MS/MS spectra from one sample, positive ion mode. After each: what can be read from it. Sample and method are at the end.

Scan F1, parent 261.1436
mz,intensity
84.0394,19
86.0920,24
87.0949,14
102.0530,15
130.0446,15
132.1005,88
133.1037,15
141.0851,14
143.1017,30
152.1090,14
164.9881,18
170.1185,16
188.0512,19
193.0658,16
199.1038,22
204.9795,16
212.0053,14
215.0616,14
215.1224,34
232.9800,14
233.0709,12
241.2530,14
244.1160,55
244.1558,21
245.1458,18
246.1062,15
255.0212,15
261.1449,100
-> Tentatively gamma-Glutamylleucine, CC(C)CC(NC(=O)CCC(N)C(=O)O)C(=O)O or a related isomer (C11H20N2O5, [M+H]+). tR 1.7 min.

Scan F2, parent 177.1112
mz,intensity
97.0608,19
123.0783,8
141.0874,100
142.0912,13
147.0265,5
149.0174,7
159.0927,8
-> Ion formula C8H17O4+; adduct and structure open. A better scan would help confirm this. tR 1.1 min.

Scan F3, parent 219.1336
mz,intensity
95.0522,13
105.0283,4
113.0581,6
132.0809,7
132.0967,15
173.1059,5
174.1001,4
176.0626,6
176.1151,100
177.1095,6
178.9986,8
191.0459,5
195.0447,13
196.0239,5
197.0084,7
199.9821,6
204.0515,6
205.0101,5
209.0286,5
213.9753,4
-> Ion C9H19N2O4+, likely [M+H]+ of C9H18N2O4; structure open. Likely class: Carboxylic acids and derivatives. A better scan would help confirm this. tR 0.8 min.
Chance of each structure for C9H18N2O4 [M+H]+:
0.18 Serylleucine, CC(C)CC(NC(=O)C(N)CO)C(=O)O
0.82 other
Peak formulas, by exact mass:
177.1095 = C8H17O4+
113.0581 = C6H9O2+
105.0283 = C2H5N2O3+

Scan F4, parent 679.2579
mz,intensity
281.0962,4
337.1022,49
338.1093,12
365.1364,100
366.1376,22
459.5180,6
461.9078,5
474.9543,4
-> Candidate ion formulas, none certain: C33H43O15+ (62% of fragment height). tR 1.0 min.

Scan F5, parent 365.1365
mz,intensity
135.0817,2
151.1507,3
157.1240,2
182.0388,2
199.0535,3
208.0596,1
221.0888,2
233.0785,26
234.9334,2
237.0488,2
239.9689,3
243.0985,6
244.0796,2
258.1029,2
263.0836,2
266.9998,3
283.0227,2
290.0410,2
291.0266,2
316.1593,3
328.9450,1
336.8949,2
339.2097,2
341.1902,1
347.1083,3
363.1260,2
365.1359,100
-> Tentatively Di(propylene glycol) dibenzoate, CC(COCC(C)OC(=O)c1ccccc1)OC(=O)c1ccccc1 (C20H22O5, [M+Na]+). Another ion of the same compound would help confirm this. tR 1.0 min.
Peak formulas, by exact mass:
365.1359 = C20H22NaO5+ (precursor)
237.0488 = C13H10NaO3+

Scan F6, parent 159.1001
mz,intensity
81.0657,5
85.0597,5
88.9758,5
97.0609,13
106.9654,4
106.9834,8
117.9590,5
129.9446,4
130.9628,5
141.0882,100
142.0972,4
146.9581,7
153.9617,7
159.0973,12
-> Ion formula probably C8H15O3+. A better scan would help confirm this. tR 1.7 min.

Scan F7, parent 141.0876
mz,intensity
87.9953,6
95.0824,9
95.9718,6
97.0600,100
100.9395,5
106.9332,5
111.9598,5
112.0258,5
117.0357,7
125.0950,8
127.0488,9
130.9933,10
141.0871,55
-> Ion formula probably C6H14NaO2+. A better scan would help confirm this. Much of the strong signal is not assigned to this ion. tR 1.7 min.

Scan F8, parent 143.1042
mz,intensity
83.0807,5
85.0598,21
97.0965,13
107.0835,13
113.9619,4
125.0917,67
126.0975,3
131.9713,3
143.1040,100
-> Ion formula probably C6H16NaO2+. Another ion of the same compound would help confirm this. tR 1.4 min.
Peak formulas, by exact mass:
143.1040 = C6H16NaO2+ (precursor)
125.0917 = C6H14NaO+

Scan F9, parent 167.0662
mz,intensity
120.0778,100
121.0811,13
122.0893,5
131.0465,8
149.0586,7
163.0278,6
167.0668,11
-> Ion formula probably C4H11N2O5+. Another ion of the same compound would help confirm this. Much of the strong signal is not assigned to this ion. tR 0.7 min.

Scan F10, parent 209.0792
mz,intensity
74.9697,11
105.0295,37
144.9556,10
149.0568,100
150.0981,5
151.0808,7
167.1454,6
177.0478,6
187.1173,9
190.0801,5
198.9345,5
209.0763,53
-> Ion formula probably C9H14NaO4+. A better scan would help confirm this. tR 1.1 min.
Peak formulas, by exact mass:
209.0763 = C9H14NaO4+ (precursor)
149.0568 = C7H10NaO2+
105.0295 = C5H6NaO+

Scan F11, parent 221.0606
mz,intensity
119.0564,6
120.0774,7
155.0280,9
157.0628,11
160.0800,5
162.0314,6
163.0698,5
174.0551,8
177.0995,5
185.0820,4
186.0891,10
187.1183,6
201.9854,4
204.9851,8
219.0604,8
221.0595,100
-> Ion formula C10H10ClN4+; adduct and structure open. A better scan would help confirm this. tR 1.3 min.

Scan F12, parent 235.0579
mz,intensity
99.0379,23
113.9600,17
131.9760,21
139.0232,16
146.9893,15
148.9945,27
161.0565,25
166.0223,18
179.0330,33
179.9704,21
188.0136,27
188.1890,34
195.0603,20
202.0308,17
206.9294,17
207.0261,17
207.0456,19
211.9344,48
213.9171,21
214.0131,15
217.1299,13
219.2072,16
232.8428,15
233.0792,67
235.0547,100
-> Ion formula C10H12NaO5+; adduct and structure open. Another ion of the same compound would help confirm this. tR 1.2 min.

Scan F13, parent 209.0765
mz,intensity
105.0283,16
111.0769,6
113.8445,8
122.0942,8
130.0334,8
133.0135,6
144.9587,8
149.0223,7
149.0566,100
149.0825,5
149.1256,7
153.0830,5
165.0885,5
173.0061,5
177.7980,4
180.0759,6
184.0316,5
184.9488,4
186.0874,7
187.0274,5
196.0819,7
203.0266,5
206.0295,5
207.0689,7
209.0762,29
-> Ion formula probably C9H14NaO4+. A better scan would help confirm this. tR 1.1 min.
Peak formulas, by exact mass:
165.0885 = C8H14NaO2+
149.0566 = C7H10NaO2+
111.0769 = C5H12NaO+

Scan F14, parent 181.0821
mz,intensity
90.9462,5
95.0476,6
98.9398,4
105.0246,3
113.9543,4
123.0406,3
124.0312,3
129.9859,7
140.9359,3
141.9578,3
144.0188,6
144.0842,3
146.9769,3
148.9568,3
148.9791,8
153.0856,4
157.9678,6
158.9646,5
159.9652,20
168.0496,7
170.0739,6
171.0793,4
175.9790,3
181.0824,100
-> Reads as inorganic or metal-containing ion. A better scan would help confirm this. tR 1.6 min.

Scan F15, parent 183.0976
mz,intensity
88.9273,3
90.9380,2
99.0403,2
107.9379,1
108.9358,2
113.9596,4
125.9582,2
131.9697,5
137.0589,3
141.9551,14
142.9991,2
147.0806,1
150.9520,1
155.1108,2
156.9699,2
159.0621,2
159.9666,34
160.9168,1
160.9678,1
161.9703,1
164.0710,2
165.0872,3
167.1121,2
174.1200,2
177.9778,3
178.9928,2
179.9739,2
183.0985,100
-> Reads as inorganic or metal-containing ion. A better scan would help confirm this. tR 1.4 min.

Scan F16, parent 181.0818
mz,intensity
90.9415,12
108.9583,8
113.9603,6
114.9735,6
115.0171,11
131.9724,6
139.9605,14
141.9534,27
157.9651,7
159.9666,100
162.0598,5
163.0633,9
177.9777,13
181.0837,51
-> Ion formula probably C8H14NaO3+. Another ion of the same compound would help confirm this. Much of the strong signal is not assigned to this ion. tR 1.1 min.

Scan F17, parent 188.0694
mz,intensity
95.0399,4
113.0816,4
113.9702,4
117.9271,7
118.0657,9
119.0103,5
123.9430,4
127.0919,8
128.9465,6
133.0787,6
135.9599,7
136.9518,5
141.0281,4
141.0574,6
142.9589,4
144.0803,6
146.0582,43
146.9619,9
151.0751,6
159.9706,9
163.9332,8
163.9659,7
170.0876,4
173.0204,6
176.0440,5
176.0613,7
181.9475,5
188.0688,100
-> Ion formula probably C11H10NO2+. tR 1.3 min.

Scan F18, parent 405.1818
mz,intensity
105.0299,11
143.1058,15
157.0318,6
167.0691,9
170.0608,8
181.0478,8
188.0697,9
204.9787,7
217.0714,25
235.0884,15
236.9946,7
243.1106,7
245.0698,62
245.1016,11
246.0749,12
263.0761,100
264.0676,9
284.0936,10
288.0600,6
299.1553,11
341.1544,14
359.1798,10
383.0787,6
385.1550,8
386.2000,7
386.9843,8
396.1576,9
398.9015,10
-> Ion formula probably C24H25N2O4+. A better scan would help confirm this. tR 1.5 min.
Peak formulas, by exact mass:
299.1553 = C21H19N2+
245.0698 = C16H9N2O+
243.1106 = C14H15N2O2+
188.0697 = C11H10NO2+
181.0478 = C9H9O4+
170.0608 = C11H8NO+
167.0691 = C9H11O3+
143.1058 = C8H15O2+
105.0299 = C2H5N2O3+

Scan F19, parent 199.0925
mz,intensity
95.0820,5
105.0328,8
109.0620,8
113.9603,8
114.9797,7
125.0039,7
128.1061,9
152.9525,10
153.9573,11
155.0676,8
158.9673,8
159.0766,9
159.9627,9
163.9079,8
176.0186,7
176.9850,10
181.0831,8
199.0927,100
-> Ion formula probably C8H16NaO4+. Another ion of the same compound would help confirm this. tR 1.0 min.

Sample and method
Sample origin: Homo sapiens
Mass spectrometer: maXis
This injection: clinical group: healthy; material: skin
Study: DrugMetabolism
Accession: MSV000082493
